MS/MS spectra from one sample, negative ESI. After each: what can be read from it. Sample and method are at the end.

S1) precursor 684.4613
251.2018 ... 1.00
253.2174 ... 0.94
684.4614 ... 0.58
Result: Likely formula C37H68NO8P ([M-H]-, ion C37H67NO8P-). Likely class: Glycerophospholipids.
Fragment ions: 684.4614 = precursor; 253.2174 = C16H29O2-; 251.2018 = C16H27O2-

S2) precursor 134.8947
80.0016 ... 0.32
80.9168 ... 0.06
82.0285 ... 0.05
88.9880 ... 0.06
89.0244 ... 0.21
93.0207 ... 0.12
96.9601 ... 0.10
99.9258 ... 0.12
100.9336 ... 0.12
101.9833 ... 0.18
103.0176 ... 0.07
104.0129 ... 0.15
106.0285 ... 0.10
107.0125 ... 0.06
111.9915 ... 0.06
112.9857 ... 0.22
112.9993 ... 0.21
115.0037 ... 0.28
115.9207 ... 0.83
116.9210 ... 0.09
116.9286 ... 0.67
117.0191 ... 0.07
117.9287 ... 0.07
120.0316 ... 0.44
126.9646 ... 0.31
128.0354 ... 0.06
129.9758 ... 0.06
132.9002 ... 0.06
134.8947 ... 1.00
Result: Formula: undetermined. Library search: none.

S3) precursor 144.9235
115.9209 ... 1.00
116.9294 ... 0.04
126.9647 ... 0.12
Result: Likely inorganic or metal-containing ion.

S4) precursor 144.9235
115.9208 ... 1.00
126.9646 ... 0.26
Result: Likely inorganic or metal-containing ion.

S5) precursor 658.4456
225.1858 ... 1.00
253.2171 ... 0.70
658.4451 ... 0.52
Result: Probably PE 30:2, C35H66NO8P, as [M-H]-.
Fragment ions: 658.4451 = precursor; 253.2171 = C16H29O2-; 225.1858 = C14H25O2-

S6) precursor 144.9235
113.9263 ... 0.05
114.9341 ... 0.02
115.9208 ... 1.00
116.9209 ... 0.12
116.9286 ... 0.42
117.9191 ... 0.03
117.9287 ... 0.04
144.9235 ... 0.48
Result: Likely inorganic or metal-containing ion.

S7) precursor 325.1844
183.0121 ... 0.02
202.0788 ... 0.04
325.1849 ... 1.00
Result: Best ion formula, uncertain: C18H29O3S-.

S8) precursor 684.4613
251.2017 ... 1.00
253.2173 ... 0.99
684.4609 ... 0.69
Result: Likely formula C37H68NO8P ([M-H]-, ion C37H67NO8P-). Likely class: Glycerophospholipids.
Fragment ions: 684.4609 = precursor; 253.2173 = C16H29O2-; 251.2017 = C16H27O2-

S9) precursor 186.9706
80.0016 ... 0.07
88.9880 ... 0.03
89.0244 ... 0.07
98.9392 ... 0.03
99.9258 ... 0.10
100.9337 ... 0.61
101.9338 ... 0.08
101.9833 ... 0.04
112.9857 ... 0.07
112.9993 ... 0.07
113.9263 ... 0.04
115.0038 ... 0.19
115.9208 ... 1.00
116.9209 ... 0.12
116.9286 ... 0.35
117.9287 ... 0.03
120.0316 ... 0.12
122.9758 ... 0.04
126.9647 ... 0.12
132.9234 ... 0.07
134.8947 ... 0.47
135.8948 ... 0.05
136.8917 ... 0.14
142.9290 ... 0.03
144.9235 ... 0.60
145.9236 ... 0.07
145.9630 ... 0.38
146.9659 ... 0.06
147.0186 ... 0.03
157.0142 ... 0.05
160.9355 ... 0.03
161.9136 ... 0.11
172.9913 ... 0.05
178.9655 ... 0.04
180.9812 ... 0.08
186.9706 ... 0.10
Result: Likely inorganic or metal-containing ion.

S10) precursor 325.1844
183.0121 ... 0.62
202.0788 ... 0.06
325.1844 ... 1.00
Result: Tentatively 4-dodecan-2-ylbenzenesulfonic acid, CCCCCCCCCCC(C)c1ccc(S(=O)(=O)O)cc1 or a related isomer (C18H30O3S, [M-H]-). Likely class: Benzene and substituted derivatives. This scan alone may not settle the call.
Fragment ions: 325.1844 = precursor; 183.0121 = C8H7O3S- loss of C10H22
Chance of each structure for C18H30O3S [M-H]-: 4-dodecan-3-ylbenzenesulfonic acid, CCCCCCCCCC(CC)c1ccc(S(=O)(=O)O)cc1 (9%); 4-dodecan-2-ylbenzenesulfonic acid, CCCCCCCCCCC(C)c1ccc(S(=O)(=O)O)cc1 (7%); 4-dodecan-5-ylbenzenesulfonic acid, CCCCCCCC(CCCC)c1ccc(S(=O)(=O)O)cc1 (4%); 4-dodecan-4-ylbenzenesulfonic acid, CCCCCCCCC(CCC)c1ccc(S(=O)(=O)O)cc1 (3%); 4-dodecan-6-ylbenzenesulfonic acid, CCCCCCC(CCCCC)c1ccc(S(=O)(=O)O)cc1 (3%); other (74%)

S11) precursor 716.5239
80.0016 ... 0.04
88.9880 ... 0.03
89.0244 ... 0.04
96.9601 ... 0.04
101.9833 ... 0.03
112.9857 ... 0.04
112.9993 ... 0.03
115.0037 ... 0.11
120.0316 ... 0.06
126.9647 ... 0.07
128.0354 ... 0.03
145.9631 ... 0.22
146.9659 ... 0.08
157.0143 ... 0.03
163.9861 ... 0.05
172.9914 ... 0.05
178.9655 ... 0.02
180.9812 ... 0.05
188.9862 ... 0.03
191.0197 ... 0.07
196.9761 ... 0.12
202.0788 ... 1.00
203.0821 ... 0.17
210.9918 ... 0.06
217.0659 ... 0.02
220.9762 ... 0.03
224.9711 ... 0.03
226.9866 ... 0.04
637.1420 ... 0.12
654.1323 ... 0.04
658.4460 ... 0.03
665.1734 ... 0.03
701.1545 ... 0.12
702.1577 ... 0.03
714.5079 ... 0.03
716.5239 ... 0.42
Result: A weak lead: PE 34:1, C39H76NO8P, [M-H]-. This scan alone may not settle the call.
Fragment ions: 716.5239 = precursor; 115.0037 = C4H3O4-; 89.0244 = C3H5O3-

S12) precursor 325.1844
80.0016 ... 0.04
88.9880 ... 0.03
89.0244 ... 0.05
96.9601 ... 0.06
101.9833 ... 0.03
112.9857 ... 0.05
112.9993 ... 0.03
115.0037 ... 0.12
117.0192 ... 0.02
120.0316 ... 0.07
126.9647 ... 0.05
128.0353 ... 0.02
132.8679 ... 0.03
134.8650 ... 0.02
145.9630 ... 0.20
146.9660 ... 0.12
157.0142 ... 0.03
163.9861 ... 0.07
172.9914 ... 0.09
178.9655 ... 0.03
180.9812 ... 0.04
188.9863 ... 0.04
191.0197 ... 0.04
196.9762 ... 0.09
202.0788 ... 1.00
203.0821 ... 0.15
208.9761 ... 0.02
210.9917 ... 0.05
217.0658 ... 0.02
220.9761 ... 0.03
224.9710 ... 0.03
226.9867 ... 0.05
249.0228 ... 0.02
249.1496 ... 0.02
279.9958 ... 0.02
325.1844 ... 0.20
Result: Best ion formula, uncertain: C18H29O3S-. This scan alone may not settle the call. Some main peaks are unassigned, so the spectrum may be mixed.

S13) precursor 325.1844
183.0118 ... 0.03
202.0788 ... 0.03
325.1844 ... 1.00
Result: Tentatively 4-dodecan-3-ylbenzenesulfonic acid, CCCCCCCCCC(CC)c1ccc(S(=O)(=O)O)cc1 or a related isomer (C18H30O3S, [M-H]-). Likely class: Benzene and substituted derivatives.
Fragment ions: 325.1844 = precursor; 183.0118 = C8H7O3S- loss of C10H22
Chance of each structure for C18H30O3S [M-H]-: 4-dodecan-3-ylbenzenesulfonic acid, CCCCCCCCCC(CC)c1ccc(S(=O)(=O)O)cc1 (10%); Dodecylbenzenesulfonic acid, CCCCCCCCCCCCc1ccc(S(=O)(=O)O)cc1 (8%); 2-dodecylbenzenesulfonic acid, CCCCCCCCCCCCc1ccccc1S(=O)(=O)O (7%); 4-dodecan-4-ylbenzenesulfonic acid, CCCCCCCCC(CCC)c1ccc(S(=O)(=O)O)cc1 (4%); 4-dodecan-6-ylbenzenesulfonic acid, CCCCCCC(CCCCC)c1ccc(S(=O)(=O)O)cc1 (4%); other (67%)

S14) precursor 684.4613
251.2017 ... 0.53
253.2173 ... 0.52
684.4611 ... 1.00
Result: Likely formula C37H68NO8P ([M-H]-, ion C37H67NO8P-). Likely class: Glycerophospholipids.
Fragment ions: 684.4611 = precursor; 253.2173 = C16H29O2-; 251.2017 = C16H27O2-

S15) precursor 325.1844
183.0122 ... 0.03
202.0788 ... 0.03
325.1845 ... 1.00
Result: Tentatively 4-dodecan-3-ylbenzenesulfonic acid, CCCCCCCCCC(CC)c1ccc(S(=O)(=O)O)cc1 or a related isomer (C18H30O3S, [M-H]-).
Fragment ions: 325.1845 = precursor; 183.0122 = C8H7O3S- loss of C10H22
Chance of each structure for C18H30O3S [M-H]-: 4-dodecan-3-ylbenzenesulfonic acid, CCCCCCCCCC(CC)c1ccc(S(=O)(=O)O)cc1 (10%); Dodecylbenzenesulfonic acid, CCCCCCCCCCCCc1ccc(S(=O)(=O)O)cc1 (8%); 2-dodecylbenzenesulfonic acid, CCCCCCCCCCCCc1ccccc1S(=O)(=O)O (7%); 4-dodecan-4-ylbenzenesulfonic acid, CCCCCCCCC(CCC)c1ccc(S(=O)(=O)O)cc1 (4%); 4-dodecan-6-ylbenzenesulfonic acid, CCCCCCC(CCCCC)c1ccc(S(=O)(=O)O)cc1 (4%); other (67%)
